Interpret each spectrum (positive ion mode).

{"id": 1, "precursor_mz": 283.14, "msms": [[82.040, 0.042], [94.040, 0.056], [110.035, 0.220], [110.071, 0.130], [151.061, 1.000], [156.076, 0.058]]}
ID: Small ions: 110.071 C5H8N3+, 110.035 C4H4N3O+, 94.040 C4H4N3+. No formula scored well. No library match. Eluted at 7.8 min.

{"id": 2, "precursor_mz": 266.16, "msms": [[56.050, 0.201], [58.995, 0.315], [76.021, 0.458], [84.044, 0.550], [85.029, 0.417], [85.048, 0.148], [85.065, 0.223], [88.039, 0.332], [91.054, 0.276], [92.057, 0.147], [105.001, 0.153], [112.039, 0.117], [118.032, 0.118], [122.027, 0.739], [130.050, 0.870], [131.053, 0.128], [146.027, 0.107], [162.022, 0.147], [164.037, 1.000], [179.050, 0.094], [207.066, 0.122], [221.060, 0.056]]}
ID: Small ions: 88.039 C3H6NO2+, 85.065 C5H9O+, 56.050 C3H6N+. No formula scored well. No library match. Eluted at 7.8 min.

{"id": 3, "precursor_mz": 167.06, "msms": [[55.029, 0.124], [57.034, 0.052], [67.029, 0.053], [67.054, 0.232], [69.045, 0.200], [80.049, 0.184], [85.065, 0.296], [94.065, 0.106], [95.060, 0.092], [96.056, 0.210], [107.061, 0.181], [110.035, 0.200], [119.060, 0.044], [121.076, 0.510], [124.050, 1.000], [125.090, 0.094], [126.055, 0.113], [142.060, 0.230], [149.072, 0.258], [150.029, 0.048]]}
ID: Small ions: 126.055 C6H8NO2+, 85.065 C5H9O+, 67.029 C3H3N2+, 57.034 C3H5O+. No formula scored well. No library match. Eluted at 7.8 min.

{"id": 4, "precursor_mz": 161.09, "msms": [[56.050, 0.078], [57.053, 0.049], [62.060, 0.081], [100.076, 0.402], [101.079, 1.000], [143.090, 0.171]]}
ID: Small ions: 62.060 C2H8NO+. No formula scored well. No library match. Eluted at 7.8 min.

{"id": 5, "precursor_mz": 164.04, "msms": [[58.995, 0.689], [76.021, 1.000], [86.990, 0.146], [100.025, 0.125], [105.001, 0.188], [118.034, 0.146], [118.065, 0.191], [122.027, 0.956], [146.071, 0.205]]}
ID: Small ions: 118.065 C8H8N+. No formula scored well. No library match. Eluted at 7.8 min.

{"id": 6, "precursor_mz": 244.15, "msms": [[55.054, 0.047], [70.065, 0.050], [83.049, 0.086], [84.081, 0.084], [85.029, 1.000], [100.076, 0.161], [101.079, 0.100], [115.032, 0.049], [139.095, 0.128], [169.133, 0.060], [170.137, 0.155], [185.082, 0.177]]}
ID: Small ions: 84.081 C5H10N+, 83.049 C5H7O+. No formula scored well. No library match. Eluted at 7.8 min.

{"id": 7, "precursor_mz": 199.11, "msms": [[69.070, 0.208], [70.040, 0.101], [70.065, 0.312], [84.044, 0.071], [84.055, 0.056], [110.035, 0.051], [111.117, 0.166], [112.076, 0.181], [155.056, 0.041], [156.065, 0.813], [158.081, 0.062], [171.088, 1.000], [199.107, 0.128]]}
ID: Small ions: 111.117 C8H15+, 69.070 C5H9+. No formula scored well. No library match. Eluted at 7.8 min.

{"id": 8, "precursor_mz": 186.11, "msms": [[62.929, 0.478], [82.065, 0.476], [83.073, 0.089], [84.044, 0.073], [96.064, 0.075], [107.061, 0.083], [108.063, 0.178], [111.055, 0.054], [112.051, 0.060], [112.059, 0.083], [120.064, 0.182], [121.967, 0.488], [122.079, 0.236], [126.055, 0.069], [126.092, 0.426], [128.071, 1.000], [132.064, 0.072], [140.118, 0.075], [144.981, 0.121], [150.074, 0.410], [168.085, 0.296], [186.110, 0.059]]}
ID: Small ions: 140.118 C7H14N3+, 126.055 C6H8NO2+, 112.051 C4H6N3O+, 111.055 C5H7N2O+. No formula scored well. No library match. Eluted at 7.8 min.

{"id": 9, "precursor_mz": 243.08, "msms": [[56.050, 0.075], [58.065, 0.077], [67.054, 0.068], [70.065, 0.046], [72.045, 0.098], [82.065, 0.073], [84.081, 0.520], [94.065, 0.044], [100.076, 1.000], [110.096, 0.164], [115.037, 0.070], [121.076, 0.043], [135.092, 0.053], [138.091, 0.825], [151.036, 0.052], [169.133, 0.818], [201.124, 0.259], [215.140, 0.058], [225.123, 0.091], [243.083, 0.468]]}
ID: Small ions: 138.091 C8H12NO+, 135.092 C8H11N2+, 110.096 C7H12N+, 100.076 C5H10NO+, 84.081 C5H10N+, 82.065 C5H8N+, 72.045 C3H6NO+, 67.054 C5H7+, 58.065 C3H8N+, 56.050 C3H6N+. Possible markers: 84.081 (lysine or pipecolate immonium). No formula scored well. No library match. Eluted at 7.8 min.

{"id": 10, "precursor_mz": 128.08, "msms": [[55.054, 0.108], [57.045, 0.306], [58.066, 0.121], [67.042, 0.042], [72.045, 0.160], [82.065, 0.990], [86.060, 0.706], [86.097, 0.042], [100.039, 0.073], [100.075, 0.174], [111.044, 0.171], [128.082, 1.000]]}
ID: Small ions: 100.075 C5H10NO+, 86.060 C4H8NO+, 82.065 C5H8N+, 58.066 C3H8N+, 55.054 C4H7+. No formula scored well. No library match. Eluted at 7.9 min.

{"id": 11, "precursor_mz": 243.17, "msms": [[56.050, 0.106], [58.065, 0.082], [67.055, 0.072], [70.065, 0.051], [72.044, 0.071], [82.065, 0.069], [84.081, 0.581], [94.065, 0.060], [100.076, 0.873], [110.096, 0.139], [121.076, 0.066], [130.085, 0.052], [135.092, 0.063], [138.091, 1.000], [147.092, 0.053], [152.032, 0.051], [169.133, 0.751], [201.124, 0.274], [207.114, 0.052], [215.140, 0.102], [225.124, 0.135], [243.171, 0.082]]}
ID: Small ions: 169.133 C9H17N2O+, 138.091 C8H12NO+, 110.096 C7H12N+, 100.076 C5H10NO+, 94.065 C6H8N+, 84.081 C5H10N+, 82.065 C5H8N+, 72.044 C3H6NO+, 70.065 C4H8N+, 67.055 C5H7+, 58.065 C3H8N+, 56.050 C3H6N+. Possible markers: 84.081 (lysine or pipecolate immonium). No formula scored well. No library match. Eluted at 7.8 min.

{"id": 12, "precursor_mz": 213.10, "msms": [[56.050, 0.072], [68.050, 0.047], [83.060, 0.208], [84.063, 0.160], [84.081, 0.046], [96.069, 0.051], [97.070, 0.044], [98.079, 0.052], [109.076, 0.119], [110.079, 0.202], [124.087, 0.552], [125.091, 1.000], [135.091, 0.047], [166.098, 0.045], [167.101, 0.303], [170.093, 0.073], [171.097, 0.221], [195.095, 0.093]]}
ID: Small ions: 170.093 C7H12N3O2+, 109.076 C6H9N2+, 83.060 C4H7N2+, 56.050 C3H6N+. No formula scored well. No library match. Eluted at 7.8 min.

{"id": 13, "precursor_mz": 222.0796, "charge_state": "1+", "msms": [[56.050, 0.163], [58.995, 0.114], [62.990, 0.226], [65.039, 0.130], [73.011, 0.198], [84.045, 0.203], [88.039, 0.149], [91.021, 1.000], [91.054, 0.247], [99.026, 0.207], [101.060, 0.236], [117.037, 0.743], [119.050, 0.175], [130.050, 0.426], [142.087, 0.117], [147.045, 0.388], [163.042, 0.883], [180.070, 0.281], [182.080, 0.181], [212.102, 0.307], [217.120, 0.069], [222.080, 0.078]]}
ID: Small ions: 142.087 C7H12NO2+, 130.050 C5H8NO3+, 101.060 C5H9O2+, 91.054 C7H7+, 88.039 C3H6NO2+, 84.045 C4H6NO+, 65.039 C5H5+, 56.050 C3H6N+. Possible markers: 91.054 (benzyl or tropylium), 84.045 (glutamate or glutamine fragment). No formula scored well. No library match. Eluted at 7.8 min.

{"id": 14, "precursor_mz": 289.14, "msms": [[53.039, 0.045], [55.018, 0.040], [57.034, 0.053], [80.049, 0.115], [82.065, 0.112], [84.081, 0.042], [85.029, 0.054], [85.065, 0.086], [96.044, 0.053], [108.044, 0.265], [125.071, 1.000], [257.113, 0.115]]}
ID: Small ions: 125.071 C6H9N2O+, 108.044 C6H6NO+, 96.044 C5H6NO+, 85.065 C5H9O+, 85.029 C4H5O2+, 82.065 C5H8N+, 80.049 C5H6N+, 57.034 C3H5O+. No formula scored well. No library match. Eluted at 7.9 min.

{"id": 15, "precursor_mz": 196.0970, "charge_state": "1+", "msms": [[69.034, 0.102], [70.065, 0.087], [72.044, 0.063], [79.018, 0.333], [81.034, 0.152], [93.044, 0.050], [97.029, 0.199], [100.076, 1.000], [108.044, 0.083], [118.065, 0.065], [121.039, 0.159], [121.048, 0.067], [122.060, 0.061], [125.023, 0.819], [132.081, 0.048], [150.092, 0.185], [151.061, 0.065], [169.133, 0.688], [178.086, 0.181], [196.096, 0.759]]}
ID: Small ions: 150.092 C9H12NO+, 125.023 C6H5O3+, 122.060 C7H8NO+, 118.065 C8H8N+, 108.044 C6H6NO+, 100.076 C5H10NO+, 97.029 C5H5O2+, 81.034 C5H5O+, 79.018 C5H3O+, 72.044 C3H6NO+, 70.065 C4H8N+, 69.034 C4H5O+. No formula scored well. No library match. Eluted at 7.8 min.

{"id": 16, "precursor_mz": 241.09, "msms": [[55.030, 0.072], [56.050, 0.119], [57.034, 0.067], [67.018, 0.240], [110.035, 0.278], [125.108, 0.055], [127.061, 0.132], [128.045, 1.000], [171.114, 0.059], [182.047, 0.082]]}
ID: Ion formula probably C11H14NO5+. The selected precursor is its M+1 isotope peak. Eluted at 7.8 min.

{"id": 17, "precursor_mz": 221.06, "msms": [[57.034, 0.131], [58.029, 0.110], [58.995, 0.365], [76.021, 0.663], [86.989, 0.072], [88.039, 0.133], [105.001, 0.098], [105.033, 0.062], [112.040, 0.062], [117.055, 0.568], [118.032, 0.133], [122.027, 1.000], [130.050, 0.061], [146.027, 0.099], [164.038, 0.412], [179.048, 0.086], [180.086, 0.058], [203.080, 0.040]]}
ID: Small ions: 130.050 C5H8NO3+, 117.055 C5H9O3+, 112.040 C5H6NO2+, 88.039 C3H6NO2+, 58.029 C2H4NO+, 57.034 C3H5O+. No formula scored well. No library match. Eluted at 7.9 min.

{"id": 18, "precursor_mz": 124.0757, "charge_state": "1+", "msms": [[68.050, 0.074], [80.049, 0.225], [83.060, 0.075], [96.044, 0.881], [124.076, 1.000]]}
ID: Small ions: 96.044 C5H6NO+, 83.060 C4H7N2+, 80.049 C5H6N+, 68.050 C4H6N+. No formula scored well. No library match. Eluted at 7.7 min.

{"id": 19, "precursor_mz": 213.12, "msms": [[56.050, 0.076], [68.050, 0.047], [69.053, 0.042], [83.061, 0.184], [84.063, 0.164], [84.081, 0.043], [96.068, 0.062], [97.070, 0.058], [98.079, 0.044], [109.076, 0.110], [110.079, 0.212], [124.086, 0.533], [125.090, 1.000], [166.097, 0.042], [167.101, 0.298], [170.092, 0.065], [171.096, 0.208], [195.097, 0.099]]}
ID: Small ions: 170.092 C7H12N3O2+, 56.050 C3H6N+. No formula scored well. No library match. Eluted at 7.8 min.

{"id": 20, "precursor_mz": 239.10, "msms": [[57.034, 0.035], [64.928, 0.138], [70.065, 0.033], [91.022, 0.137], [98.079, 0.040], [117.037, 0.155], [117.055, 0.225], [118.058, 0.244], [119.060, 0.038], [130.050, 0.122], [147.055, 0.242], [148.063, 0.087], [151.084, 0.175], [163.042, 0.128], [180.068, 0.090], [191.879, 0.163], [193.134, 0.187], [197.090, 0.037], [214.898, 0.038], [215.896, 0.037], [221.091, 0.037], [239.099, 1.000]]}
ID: Small ions: 130.050 C5H8NO3+, 117.055 C5H9O3+, 70.065 C4H8N+, 57.034 C3H5O+. No formula scored well. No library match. Eluted at 7.8 min.

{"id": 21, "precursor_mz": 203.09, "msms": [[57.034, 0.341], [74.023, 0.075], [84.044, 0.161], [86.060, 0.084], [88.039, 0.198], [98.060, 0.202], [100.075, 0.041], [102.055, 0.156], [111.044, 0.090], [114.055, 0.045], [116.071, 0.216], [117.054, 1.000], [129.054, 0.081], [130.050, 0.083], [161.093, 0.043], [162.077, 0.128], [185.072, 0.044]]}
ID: Small ions: 130.050 C5H8NO3+, 129.054 C6H9O3+, 117.054 C5H9O3+, 111.044 C6H7O2+, 98.060 C5H8NO+, 86.060 C4H8NO+, 84.044 C4H6NO+, 57.034 C3H5O+. Possible markers: 84.044 (glutamate or glutamine fragment). No formula scored well. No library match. Eluted at 7.8 min.

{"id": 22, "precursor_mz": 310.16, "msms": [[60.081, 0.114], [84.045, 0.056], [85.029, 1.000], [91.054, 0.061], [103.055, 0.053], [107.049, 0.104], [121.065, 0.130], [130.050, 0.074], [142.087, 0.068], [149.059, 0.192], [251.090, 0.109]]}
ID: Small ions: 142.087 C7H12NO2+, 130.050 C5H8NO3+, 121.065 C8H9O+, 107.049 C7H7O+, 103.055 C8H7+, 91.054 C7H7+, 85.029 C4H5O2+, 84.045 C4H6NO+, 60.081 C3H10N+. Possible markers: 85.029 (the acylcarnitine marker). No formula scored well. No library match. Eluted at 7.9 min.

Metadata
Source: Homo sapiens
Mass spectrometer: Q Exactive
Preparation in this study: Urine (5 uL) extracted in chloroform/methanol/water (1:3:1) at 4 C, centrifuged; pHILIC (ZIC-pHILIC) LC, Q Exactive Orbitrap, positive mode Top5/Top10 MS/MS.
Clinical group: resistant hypertension patients
Extract: chloroform/methanol/water (1:3:1)
Method: pHILIC, Q Exactive, positive mode MS/MS
Material: urine
Smoking: Smoker
Data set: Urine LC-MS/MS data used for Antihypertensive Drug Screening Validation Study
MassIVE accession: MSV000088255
